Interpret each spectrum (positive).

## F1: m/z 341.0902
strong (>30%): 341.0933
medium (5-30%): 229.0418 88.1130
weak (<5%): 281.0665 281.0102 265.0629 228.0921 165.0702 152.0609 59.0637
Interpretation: Small ions: 88.1130 C5H14N+. Ranked ion formulas (unconfirmed): C13H17N4O5S+ (61% of fragment height). tR 17.6 min.

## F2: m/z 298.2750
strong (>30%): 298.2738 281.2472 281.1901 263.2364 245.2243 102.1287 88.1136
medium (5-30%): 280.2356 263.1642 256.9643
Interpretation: Small ions: 102.1287 C6H16N+. tR 15.8 min.

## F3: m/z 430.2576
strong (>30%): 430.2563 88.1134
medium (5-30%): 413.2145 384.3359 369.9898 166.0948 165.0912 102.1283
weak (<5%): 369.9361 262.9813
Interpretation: Small ions: 102.1283 C6H16N+. tR 15.4 min.

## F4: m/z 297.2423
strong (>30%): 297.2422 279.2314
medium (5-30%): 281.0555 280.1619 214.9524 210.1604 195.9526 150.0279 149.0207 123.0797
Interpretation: The ion is C18H33O3+. tR 18.5 min.

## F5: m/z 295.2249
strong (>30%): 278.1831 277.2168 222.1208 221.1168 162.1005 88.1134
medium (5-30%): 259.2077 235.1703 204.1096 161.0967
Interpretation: Not annotated. tR 15.3 min.

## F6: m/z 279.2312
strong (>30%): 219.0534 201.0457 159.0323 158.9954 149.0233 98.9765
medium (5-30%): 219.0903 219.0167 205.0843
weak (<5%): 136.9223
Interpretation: Tentative composition C18H31O2+. This spectrum alone may not be enough to confirm it. Some main peaks are unassigned, so the spectrum may be mixed. tR 18.1 min.

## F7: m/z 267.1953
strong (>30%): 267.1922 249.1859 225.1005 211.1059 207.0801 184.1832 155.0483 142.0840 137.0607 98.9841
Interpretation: Tentative composition C16H27O3+. tR 18.1 min.

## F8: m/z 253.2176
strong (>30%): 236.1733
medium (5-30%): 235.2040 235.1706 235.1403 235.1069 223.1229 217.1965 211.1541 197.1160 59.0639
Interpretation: Neutral losses: 2 H2O to 217.1965. tR 18.6 min.

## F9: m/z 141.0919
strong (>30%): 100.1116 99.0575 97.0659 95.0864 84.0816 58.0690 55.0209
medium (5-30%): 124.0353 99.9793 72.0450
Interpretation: Neutral losses: CH2O2 to 95.0864. Small ions: 97.0659 C6H9O+, 95.0864 C7H11+, 84.0816 C5H10N+, 72.0450 C3H6NO+. tR 18.0 min.

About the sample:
Sample: run type: pooled QC
Title: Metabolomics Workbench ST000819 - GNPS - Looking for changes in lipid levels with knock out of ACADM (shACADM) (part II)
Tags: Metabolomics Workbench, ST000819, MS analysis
